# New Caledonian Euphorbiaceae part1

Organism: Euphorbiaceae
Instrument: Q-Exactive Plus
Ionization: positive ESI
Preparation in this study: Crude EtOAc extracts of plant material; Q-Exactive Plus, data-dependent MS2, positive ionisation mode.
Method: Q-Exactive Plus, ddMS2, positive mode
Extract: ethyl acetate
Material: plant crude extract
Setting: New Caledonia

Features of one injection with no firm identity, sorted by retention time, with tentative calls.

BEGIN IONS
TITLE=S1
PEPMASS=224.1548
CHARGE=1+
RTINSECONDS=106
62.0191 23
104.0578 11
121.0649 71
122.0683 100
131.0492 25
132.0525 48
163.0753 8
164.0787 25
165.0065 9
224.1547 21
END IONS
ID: Not annotated.

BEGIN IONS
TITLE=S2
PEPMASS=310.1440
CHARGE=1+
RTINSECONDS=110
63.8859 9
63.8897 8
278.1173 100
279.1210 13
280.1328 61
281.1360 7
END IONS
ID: No annotation.

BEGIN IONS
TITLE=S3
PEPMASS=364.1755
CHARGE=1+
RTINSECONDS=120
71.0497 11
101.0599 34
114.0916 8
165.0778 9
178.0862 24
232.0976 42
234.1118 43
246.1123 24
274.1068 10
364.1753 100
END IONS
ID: Fragments with one fitting formula: 114.0916 C6H12NO+, 101.0599 C5H9O2+, 71.0497 C4H7O+.
